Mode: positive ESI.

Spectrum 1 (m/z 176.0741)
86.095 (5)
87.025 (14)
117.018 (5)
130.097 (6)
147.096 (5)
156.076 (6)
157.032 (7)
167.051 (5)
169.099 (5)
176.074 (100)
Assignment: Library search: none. Formula: undetermined. Fragments with one fitting formula: 130.097 C5H12N3O+. Observed at 1.5 min.

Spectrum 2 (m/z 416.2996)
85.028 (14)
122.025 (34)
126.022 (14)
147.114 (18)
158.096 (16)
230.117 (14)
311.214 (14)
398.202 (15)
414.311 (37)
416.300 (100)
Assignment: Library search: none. Formula: undetermined. Fragments with one fitting formula: 158.096 C11H12N+, 85.028 C4H5O2+. Observed at 5.3 min.

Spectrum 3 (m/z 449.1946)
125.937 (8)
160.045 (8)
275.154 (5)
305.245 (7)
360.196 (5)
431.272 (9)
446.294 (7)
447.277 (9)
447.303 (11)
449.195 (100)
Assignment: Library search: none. Formula: undetermined. Observed at 6.3 min.

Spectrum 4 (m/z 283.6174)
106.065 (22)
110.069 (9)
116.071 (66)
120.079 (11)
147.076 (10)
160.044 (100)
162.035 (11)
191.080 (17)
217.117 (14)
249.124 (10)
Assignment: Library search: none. Formula: undetermined. Observed at 2.7 min.

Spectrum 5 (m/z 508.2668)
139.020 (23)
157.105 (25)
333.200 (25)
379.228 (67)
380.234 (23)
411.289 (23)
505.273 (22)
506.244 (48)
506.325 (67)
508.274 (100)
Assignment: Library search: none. Formula: undetermined. Observed at 5.3 min.

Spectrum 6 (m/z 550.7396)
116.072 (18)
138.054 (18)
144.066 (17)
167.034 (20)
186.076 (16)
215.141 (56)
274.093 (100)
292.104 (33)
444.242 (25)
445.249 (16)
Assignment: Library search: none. Formula: undetermined. Fragments with one fitting formula: 144.066 C6H10NO3+. Observed at 1.8 min.

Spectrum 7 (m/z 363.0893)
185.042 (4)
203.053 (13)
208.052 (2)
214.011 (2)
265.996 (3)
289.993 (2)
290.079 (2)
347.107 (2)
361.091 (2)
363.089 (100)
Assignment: Fragments: 203.053 C6H12NaO6+, 185.042 C6H10NaO5+. Ion formula probably C12H20NaO11+. Observed at 0.3 min.

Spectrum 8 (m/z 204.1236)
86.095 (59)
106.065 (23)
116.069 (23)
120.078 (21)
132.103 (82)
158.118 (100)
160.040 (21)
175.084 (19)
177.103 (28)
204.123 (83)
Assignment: Peaks explained: 158.118 C8H16NO2+, 106.065 C7H8N+. Ion formula C9H18NO4+; adduct and structure open. Observed at 2.2 min.

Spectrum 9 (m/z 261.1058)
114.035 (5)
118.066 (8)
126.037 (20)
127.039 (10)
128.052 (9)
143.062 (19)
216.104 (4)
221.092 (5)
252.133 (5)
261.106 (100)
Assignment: Ion formula probably C14H17N2OS+. Observed at 3.9 min.

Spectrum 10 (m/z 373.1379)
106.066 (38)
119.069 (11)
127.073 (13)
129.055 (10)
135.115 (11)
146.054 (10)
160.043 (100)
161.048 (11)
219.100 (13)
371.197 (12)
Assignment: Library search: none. Formula: undetermined. Fragments with one fitting formula: 129.055 C6H9O3+, 119.069 C5H11O3+, 106.066 C7H8N+. Observed at 4.4 min.

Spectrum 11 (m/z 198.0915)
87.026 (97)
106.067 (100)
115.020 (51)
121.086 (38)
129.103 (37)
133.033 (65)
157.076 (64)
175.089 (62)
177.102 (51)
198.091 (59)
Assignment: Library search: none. Formula: undetermined. Fragments with one fitting formula: 157.076 C10H9N2+, 121.086 C5H13O3+. Observed at 2.3 min.

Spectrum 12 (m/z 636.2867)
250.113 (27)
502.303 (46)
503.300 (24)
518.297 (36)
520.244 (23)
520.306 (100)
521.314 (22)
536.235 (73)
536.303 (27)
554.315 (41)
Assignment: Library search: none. Formula: undetermined. Observed at 4.3 min.

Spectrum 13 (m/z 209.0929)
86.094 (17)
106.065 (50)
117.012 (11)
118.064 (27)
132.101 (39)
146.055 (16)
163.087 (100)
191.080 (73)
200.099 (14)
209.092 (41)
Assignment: Likely formula C10H12N2O3 ([M+H]+, ion C10H13N2O3+). A better scan would help confirm this. Observed at 0.5 min.

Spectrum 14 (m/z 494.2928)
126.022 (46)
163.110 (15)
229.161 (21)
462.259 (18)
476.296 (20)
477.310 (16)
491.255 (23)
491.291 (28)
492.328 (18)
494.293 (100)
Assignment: Main product ions: 229.161 C13H25OS+, 126.022 C2H8NO3S+. Ion formula probably C27H44NO5S+. Observed at 6.2 min.

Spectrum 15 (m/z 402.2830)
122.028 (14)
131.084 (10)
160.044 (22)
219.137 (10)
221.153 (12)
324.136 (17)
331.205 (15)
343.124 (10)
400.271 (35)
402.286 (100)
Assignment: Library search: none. Formula: undetermined. Observed at 4.2 min.

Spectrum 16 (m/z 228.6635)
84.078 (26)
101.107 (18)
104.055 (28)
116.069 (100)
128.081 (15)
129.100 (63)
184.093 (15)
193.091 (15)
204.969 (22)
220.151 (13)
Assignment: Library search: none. Formula: undetermined. Observed at 3.1 min.

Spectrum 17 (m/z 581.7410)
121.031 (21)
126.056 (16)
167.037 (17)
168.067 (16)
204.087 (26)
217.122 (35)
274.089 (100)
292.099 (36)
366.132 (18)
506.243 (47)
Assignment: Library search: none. Formula: undetermined. Fragments with one fitting formula: 126.056 C6H8NO2+. Observed at 1.6 min.

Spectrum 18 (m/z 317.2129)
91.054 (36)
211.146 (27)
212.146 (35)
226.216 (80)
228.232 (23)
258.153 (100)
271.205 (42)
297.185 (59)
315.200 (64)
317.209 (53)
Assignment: Ion formula probably C20H29O3+. A better scan would help confirm this. Some main peaks are unassigned, so the spectrum may be mixed. Observed at 5.0 min.

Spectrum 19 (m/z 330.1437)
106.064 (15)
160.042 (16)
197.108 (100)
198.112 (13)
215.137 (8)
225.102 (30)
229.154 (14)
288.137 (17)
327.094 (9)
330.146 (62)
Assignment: Likely formula C17H19N3O4 ([M+H]+, ion C17H20N3O4+). A better scan would help confirm this. Observed at 3.0 min.

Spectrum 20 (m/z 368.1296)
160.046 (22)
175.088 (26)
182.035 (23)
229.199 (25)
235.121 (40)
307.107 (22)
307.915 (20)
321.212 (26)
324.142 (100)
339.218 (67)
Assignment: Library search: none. Formula: undetermined. Observed at 1.0 min.

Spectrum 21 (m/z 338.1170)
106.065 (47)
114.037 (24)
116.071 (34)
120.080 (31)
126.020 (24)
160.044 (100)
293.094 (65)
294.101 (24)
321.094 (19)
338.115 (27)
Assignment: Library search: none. Formula: undetermined. Fragments with one fitting formula: 120.080 C8H10N+, 116.071 C5H10NO2+, 106.065 C7H8N+. Commonly read as 120.080 (phenylalanine immonium), though other structures fit. Observed at 3.0 min.

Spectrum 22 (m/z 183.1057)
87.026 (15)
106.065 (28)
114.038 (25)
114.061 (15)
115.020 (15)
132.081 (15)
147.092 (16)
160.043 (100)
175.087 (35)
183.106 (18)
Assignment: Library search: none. Formula: undetermined. Observed at 2.1 min.

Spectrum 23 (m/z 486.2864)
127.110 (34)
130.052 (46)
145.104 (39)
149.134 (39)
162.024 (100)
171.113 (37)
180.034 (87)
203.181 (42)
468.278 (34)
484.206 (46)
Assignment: Ion formula probably C25H44NO6S+. A better scan would help confirm this. Observed at 5.3 min.

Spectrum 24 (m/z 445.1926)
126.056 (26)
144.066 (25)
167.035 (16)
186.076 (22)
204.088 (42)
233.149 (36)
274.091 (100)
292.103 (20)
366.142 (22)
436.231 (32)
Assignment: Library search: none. Formula: undetermined. Fragments with one fitting formula: 144.066 C6H10NO3+. Observed at 1.8 min.

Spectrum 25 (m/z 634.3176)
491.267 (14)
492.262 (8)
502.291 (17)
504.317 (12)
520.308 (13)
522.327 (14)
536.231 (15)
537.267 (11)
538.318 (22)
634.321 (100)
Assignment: Ion formula probably C32H45N5NaO7+. This ion alone may not settle the call. Observed at 4.5 min.

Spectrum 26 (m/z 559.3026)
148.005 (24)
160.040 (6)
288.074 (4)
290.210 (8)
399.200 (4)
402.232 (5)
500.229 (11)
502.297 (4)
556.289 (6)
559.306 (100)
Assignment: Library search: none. Formula: undetermined. Precursor loses C3H9N to 500.229. Observed at 4.8 min.

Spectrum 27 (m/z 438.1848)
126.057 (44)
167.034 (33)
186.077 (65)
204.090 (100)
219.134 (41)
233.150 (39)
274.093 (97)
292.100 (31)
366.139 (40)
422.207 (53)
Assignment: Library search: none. Formula: undetermined. Observed at 1.6 min.

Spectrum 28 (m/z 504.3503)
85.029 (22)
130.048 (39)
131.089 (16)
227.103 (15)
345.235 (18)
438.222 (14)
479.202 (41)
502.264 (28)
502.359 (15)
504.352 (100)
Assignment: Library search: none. Formula: undetermined. Observed at 4.9 min.

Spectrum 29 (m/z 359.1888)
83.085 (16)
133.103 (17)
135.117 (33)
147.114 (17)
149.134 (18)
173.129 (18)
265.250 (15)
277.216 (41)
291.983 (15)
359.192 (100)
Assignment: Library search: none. Formula: undetermined. Fragments with one fitting formula: 135.117 C10H15+, 83.085 C6H11+. Observed at 6.3 min.

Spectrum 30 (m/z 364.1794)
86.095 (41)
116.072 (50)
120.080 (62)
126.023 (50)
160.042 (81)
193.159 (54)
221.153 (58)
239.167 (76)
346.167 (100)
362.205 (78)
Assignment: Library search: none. Formula: undetermined. Fragments with one fitting formula: 120.080 C8H10N+. Commonly read as 120.080 (phenylalanine immonium), though other structures fit. Observed at 3.0 min.

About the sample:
Species: Mus musculus
MS platform: maXis
Preparation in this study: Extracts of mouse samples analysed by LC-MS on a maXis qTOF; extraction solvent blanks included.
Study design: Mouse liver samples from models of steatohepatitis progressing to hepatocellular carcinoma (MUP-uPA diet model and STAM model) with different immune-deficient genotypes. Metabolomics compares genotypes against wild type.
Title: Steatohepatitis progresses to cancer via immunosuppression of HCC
